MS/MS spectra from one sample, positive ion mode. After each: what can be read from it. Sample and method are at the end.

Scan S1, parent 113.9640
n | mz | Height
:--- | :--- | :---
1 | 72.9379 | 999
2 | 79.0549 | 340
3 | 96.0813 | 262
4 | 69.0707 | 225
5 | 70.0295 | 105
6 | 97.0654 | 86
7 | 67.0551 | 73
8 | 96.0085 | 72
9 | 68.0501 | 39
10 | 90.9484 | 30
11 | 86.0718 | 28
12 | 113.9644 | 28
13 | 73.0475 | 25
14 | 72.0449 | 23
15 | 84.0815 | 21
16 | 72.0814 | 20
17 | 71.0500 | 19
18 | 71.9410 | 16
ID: Likely iron adduct ion: FeC2H4NO+. A better scan would help confirm this. The spectrum may be mixed. Elutes at 0.9 min. CE 30.

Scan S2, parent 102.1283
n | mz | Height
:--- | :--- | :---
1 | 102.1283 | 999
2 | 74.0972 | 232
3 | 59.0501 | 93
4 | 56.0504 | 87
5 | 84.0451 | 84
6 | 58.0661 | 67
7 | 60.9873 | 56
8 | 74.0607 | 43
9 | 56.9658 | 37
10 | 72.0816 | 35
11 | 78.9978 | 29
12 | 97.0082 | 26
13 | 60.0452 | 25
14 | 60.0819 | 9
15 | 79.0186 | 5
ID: Best ion formula, uncertain: C6H16N+. A better scan would help confirm this. The spectrum may be mixed. Elutes at 0.9 min. CE 30.

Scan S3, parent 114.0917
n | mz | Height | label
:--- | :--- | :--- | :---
1 | 114.0918 | 999 | precursor
2 | 72.9379 | 291 | 
3 | 69.0707 | 126 | C5H9+ (CH3NO lost)
4 | 79.0549 | 115 | C6H7+ (H2O + NH3 lost)
5 | 96.0813 | 78 | C6H10N+ (H2O lost)
6 | 97.0655 | 35 | C6H9O+ (NH3 lost)
7 | 90.9483 | 12 | 
8 | 72.0814 | 11 | 
9 | 55.0552 | 11 | 
10 | 71.0866 | 9 | 
11 | 68.0502 | 8 | 
12 | 86.0973 | 8 | 
13 | 86.0720 | 7 | 
14 | 72.0452 | 7 | 
15 | 73.0657 | 7 | 
16 | 67.0548 | 5 | 
ID: Composition C6H12NO+; not identified further. Elutes at 0.9 min. CE 30.

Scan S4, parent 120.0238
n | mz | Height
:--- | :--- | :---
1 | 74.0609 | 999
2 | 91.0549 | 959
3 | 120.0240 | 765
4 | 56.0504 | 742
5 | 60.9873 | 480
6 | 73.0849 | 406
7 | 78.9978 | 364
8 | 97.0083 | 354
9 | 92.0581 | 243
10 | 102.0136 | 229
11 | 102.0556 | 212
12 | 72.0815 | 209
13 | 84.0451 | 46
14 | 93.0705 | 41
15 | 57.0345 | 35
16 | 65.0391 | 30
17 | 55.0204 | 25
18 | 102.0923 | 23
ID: Mass differences fit H2O to 102.0136. Fragments with one fitting formula: 56.0504 C3H6N+. Elutes at 0.9 min. CE 30.

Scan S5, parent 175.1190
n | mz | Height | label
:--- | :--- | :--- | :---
1 | 70.0660 | 999 | C4H8N+
2 | 133.9269 | 450 | 
3 | 60.0565 | 365 | 
4 | 92.9010 | 333 | 
5 | 116.0713 | 283 | C5H10NO2+ (CH5N3 lost)
6 | 120.0811 | 219 | 
7 | 175.1186 | 204 | precursor
8 | 151.9377 | 184 | 
9 | 132.0811 | 158 | 
10 | 130.0980 | 145 | C5H12N3O+ (CH3NO lost)
11 | 158.0934 | 107 | C6H12N3O2+ (NH3 lost)
12 | 159.1049 | 49 | 
13 | 133.0847 | 42 | 
14 | 164.9295 | 41 | 
15 | 72.0817 | 35 | 
16 | 106.9925 | 33 | 
17 | 118.0657 | 32 | 
18 | 112.0878 | 32 | 
19 | 145.0892 | 30 | 
20 | 164.8517 | 28 | 
ID: Likely Arginine, NC(N)=NCCCC(N)C(=O)O (C6H14N4O2, [M+H]+). Class: Carboxylic acids and derivatives. The spectrum may be mixed. Elutes at 0.9 min. CE 30.
Candidates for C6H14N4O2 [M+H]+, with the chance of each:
Arginine, NC(N)=NCCCC(N)C(=O)O 0.85
none of these 0.15

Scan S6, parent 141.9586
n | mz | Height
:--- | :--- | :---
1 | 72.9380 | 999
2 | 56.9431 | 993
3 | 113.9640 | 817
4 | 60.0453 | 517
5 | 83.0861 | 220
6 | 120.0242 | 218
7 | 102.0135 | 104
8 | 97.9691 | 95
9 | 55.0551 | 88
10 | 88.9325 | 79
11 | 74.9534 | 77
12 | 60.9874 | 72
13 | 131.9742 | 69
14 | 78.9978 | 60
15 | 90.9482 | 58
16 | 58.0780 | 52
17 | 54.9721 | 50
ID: Likely inorganic or metal-containing ion. Elutes at 0.9 min. CE 30.

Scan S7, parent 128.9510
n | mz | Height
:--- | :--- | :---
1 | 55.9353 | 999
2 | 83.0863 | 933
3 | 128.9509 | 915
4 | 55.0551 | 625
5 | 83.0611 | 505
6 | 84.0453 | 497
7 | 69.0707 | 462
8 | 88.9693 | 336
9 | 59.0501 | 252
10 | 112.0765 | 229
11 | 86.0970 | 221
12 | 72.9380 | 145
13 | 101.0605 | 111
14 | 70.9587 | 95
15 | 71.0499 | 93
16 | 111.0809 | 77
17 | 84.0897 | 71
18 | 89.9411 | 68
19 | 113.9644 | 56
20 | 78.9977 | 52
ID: Likely iron adduct ion: FeC2H3NO2+. A better scan would help confirm this. Elutes at 0.9 min. CE 30.

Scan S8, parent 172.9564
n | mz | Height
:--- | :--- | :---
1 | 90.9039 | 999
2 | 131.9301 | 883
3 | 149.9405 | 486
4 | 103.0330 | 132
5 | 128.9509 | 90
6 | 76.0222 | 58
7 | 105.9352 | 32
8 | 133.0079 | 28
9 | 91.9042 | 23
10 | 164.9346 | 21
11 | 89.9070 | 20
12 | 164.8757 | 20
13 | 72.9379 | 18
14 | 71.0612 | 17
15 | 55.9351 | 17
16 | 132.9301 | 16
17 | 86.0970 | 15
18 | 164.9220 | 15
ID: Likely inorganic or metal-containing ion. Elutes at 0.9 min. CE 30.

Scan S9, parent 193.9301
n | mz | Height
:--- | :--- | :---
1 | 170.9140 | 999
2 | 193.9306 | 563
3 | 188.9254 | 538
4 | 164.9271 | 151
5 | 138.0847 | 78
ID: Likely inorganic or metal-containing ion. A better scan would help confirm this. Elutes at 0.9 min. CE 30.

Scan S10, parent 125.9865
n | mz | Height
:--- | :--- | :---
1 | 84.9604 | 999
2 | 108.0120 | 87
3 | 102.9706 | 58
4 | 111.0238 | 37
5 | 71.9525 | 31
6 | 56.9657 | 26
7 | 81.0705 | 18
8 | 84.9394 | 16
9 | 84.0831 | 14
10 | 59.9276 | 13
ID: Likely inorganic or metal-containing ion. A better scan would help confirm this. Elutes at 0.9 min. CE 30.

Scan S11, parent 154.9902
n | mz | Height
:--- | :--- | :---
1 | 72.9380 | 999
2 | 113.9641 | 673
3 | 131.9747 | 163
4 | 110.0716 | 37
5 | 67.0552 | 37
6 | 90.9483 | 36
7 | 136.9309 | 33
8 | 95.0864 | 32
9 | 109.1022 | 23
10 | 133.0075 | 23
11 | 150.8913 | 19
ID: Likely inorganic or metal-containing ion. Elutes at 0.9 min. CE 30.

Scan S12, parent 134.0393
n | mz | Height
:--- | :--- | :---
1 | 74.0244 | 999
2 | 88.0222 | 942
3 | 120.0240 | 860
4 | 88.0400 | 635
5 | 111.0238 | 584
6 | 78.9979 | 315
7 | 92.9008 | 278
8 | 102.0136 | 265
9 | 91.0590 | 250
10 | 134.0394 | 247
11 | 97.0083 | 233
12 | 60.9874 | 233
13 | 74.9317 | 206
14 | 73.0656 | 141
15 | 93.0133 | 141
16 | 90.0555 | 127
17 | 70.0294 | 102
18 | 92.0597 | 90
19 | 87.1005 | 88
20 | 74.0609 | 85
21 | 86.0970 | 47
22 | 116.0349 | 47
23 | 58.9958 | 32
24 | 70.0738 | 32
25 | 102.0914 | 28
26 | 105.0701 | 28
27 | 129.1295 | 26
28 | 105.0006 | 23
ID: Fragments with one fitting formula: 74.0609 C3H8NO+, 73.0656 C4H9O+, 70.0294 C3H4NO+. The spectrum may be mixed. Elutes at 0.9 min. CE 30.

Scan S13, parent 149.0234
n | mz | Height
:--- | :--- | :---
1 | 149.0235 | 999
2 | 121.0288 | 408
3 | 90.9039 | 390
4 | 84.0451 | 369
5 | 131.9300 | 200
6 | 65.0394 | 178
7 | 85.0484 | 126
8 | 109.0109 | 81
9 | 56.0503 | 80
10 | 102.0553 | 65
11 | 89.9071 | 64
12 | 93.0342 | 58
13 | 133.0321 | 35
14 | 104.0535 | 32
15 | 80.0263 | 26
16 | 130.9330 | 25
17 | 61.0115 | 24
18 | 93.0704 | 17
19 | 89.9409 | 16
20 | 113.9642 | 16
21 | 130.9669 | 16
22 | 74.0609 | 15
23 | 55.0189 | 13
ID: Composition C8H5O3+; not identified further. Possibly formed in the source. Elutes at 0.9 min. CE 30.

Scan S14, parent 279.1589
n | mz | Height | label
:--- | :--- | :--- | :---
1 | 149.0235 | 999 | C8H5O3+
2 | 57.0708 | 89 | C4H9+
3 | 150.0275 | 47 | 
4 | 121.0289 | 27 | 
5 | 256.9414 | 25 | 
6 | 164.9267 | 12 | 
ID: [M+H]+ of C16H22O4; a weak lead is Dibutyl phthalate, CCCCOC(=O)c1ccccc1C(=O)OCCCC or something close to it. Elutes at 0.9 min. CE 30.
Candidates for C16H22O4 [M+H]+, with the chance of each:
Dibutyl phthalate, CCCCOC(=O)c1ccccc1C(=O)OCCCC 0.68
Diisobutyl phthalate, CC(C)COC(=O)c1ccccc1C(=O)OCC(C)C 0.09
none of these 0.23

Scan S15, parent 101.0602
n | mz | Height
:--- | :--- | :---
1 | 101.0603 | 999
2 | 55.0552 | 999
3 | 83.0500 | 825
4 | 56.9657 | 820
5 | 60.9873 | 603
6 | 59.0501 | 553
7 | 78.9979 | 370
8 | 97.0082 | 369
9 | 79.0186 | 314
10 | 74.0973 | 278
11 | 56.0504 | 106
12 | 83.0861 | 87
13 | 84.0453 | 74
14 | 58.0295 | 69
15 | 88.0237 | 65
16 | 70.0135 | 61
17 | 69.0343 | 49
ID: Likely formula C5H8O2 ([M+H]+, ion C5H9O2+). Elutes at 1.0 min. CE 30.

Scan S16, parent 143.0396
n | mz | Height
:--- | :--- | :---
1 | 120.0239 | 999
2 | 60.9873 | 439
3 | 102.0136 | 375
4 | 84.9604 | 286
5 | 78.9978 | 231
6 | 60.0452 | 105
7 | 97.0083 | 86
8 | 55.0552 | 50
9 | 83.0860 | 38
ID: Fragments with one fitting formula: 55.0552 C4H7+. The spectrum may be mixed. Elutes at 1.0 min. CE 30.

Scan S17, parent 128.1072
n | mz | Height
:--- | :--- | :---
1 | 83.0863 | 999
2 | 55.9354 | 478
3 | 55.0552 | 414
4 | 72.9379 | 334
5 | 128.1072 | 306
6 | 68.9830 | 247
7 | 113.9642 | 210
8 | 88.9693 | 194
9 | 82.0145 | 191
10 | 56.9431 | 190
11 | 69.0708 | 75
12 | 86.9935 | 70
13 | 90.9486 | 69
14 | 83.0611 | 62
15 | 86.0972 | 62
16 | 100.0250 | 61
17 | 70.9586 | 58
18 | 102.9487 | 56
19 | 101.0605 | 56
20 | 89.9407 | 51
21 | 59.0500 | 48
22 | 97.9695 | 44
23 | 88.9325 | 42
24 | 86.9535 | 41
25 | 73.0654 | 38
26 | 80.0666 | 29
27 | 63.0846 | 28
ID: Best ion formula, uncertain: C7H14NO+. A better scan would help confirm this. The spectrum may be mixed. Elutes at 1.0 min. CE 30.

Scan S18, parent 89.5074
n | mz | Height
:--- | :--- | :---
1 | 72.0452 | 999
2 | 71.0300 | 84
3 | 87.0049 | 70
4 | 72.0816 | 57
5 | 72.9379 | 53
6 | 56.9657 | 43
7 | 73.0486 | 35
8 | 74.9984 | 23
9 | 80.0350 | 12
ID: No annotation. The spectrum may be mixed. Elutes at 1.0 min. CE 30.

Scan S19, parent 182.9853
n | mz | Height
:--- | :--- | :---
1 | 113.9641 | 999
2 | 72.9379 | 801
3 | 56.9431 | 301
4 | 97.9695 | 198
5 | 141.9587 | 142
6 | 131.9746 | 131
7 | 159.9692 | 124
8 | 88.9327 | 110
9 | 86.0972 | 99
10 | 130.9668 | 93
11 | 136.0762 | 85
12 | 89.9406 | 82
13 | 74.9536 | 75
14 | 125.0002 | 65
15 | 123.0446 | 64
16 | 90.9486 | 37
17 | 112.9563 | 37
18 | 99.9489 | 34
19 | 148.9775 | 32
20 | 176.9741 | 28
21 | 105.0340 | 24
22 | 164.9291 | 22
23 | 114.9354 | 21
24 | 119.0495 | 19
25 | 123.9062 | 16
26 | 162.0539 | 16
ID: Likely inorganic or metal-containing ion. Elutes at 1.0 min. CE 30.

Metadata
Source: Homo sapiens
Acquired on: Thermo Q Exactive Orbitrap
Strain: 5637 bladder cancer cell line
Method: positive mode, reversed phase
Time: 24 h
Treatment: normoxia (control)
Material: cultured cells
This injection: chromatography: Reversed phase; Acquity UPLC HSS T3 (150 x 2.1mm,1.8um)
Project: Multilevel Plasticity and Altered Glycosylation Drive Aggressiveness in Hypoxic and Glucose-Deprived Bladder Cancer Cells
